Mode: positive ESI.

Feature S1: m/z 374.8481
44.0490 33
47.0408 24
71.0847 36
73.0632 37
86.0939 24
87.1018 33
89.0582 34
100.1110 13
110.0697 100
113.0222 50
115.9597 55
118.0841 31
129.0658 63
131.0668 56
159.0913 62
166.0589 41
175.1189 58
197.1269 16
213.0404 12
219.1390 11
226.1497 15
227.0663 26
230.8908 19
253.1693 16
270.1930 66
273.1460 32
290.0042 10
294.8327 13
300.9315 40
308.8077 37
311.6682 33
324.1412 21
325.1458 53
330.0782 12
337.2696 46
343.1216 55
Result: Fragments with one fitting formula: 159.0913 C10H11N2+, 100.1110 C6H14N+, 71.0847 C5H11+, 44.0490 C2H6N+. No formula scored well. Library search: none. Elutes at 326 s.

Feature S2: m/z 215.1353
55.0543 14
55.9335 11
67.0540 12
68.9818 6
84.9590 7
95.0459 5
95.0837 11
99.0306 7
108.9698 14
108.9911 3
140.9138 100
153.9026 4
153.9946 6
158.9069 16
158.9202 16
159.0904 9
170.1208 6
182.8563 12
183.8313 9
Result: No formula scored well. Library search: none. Elutes at 327 s.

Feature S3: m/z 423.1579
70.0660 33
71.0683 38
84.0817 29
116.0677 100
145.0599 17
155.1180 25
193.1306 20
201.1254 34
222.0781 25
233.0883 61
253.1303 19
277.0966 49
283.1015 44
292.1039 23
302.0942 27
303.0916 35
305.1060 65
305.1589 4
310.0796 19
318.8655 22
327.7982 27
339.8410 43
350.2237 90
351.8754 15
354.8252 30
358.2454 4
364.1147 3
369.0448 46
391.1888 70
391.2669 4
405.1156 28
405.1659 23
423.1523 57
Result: Fragments with one fitting formula: 145.0599 C5H9N2O3+, 84.0817 C5H10N+, 70.0660 C4H8N+. No formula scored well. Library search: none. Elutes at 328 s.

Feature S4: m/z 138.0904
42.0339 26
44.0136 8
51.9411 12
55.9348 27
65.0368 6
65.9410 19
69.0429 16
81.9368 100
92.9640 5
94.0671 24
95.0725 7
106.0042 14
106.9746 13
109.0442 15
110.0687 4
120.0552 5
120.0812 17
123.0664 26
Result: Fragments with one fitting formula: 120.0812 C8H10N+, 42.0339 C2H4N+. No formula scored well. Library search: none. Elutes at 329 s.

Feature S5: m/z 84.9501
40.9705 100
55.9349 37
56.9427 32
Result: Likely inorganic or metal-containing ion. Confidence 0.80. Elutes at 329 s.

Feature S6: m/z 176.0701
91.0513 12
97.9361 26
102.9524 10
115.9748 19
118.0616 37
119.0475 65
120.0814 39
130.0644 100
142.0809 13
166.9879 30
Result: Likely formula C10H9NO2 ([M+H]+, ion C10H10NO2+). Some main peaks are unassigned, so the spectrum may be mixed. Elutes at 331 s.

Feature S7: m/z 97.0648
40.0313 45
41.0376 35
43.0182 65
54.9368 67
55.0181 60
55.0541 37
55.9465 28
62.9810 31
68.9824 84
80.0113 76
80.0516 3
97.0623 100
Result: Precursor loses C2H2O to 55.0541, C3H6 to 55.0181. Fragments with one fitting formula: 55.0541 C4H7+, 55.0181 C3H3O+, 43.0182 C2H3O+, 41.0376 C3H5+. No formula scored well. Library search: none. Elutes at 332 s.

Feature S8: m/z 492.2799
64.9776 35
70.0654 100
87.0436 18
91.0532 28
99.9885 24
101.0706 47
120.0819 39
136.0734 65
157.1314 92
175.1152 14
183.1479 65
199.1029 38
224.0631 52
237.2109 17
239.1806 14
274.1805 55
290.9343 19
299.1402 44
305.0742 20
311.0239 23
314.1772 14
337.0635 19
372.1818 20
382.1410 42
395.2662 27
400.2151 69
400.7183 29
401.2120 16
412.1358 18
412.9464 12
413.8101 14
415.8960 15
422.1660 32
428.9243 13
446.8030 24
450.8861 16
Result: Fragments with one fitting formula: 101.0706 C4H9N2O+, 87.0436 C4H7O2+, 70.0654 C4H8N+. No formula scored well. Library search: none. Elutes at 333 s.

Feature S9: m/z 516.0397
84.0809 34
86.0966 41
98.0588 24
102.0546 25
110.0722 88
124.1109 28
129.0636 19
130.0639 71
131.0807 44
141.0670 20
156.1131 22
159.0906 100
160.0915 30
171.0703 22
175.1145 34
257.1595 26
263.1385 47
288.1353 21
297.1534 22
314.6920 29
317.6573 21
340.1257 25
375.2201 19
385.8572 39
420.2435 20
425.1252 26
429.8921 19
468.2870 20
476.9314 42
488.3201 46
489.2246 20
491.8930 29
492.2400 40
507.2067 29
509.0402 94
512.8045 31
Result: Fragments with one fitting formula: 131.0807 C5H11N2O2+, 102.0546 C4H8NO2+, 86.0966 C5H12N+, 84.0809 C5H10N+. No formula scored well. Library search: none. Elutes at 335 s.

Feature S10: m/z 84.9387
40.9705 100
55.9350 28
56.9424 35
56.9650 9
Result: Likely inorganic or metal-containing ion. Confidence 0.80. Elutes at 337 s.

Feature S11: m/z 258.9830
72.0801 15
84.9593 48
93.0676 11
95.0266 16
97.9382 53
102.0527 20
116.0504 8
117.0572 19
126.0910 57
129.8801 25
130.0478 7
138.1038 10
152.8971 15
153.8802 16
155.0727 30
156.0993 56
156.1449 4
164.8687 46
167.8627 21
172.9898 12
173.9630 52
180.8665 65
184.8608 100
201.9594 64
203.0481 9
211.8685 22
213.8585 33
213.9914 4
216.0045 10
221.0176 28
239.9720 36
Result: Ion formula probably C7H8BrN4O2+. Some main peaks are unassigned, so the spectrum may be mixed. Elutes at 339 s.

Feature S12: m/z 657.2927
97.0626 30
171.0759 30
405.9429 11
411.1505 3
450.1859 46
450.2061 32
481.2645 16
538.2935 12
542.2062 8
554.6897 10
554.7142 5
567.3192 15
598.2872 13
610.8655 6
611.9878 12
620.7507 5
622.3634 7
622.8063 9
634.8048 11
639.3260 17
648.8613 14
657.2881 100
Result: No formula scored well. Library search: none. Elutes at 341 s.

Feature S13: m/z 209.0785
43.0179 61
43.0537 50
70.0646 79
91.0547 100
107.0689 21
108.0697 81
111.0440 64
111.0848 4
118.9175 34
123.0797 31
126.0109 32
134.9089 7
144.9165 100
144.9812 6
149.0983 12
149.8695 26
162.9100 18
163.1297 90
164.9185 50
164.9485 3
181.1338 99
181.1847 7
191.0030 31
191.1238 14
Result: Fragments with one fitting formula: 70.0646 C4H8N+, 43.0537 C3H7+, 43.0179 C2H3O+. No formula scored well. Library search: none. Elutes at 343 s.

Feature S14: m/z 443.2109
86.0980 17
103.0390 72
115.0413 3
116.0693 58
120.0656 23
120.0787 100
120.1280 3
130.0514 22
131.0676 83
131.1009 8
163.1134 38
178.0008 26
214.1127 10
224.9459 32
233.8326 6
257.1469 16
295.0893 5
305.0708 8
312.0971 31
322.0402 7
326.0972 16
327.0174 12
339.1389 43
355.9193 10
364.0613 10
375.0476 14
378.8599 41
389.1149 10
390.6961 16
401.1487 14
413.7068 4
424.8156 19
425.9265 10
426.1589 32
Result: Fragments with one fitting formula: 120.0656 C4H10NO3+, 116.0693 C5H10NO2+, 103.0390 C4H7O3+. No formula scored well. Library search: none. Elutes at 343 s.

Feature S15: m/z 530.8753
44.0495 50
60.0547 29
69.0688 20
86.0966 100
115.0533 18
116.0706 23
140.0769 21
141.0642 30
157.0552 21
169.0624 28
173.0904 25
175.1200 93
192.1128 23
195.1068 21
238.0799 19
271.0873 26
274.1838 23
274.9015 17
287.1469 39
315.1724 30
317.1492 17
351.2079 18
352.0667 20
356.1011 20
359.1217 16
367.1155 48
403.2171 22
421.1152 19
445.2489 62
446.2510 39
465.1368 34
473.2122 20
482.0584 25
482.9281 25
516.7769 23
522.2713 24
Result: Fragments with one fitting formula: 116.0706 C5H10NO2+, 86.0966 C5H12N+, 69.0688 C5H9+, 44.0495 C2H6N+. No formula scored well. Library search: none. Elutes at 345 s.

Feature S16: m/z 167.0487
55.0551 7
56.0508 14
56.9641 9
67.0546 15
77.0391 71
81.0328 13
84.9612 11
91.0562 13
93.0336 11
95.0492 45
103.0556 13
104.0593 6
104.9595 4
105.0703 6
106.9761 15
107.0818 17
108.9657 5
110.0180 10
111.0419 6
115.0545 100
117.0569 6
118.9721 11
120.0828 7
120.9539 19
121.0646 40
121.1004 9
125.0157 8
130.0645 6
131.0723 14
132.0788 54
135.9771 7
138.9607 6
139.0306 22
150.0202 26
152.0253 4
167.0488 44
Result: Ion formula probably C12H7O+. Elutes at 346 s.

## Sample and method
Organism or sample type: Homo sapiens
MS platform: 6545 Q-TOF LC/MS
Study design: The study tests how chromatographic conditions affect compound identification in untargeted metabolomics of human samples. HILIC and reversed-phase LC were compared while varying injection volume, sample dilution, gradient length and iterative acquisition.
Dose: 5 uL injection
Method: reversed-phase LC
Study: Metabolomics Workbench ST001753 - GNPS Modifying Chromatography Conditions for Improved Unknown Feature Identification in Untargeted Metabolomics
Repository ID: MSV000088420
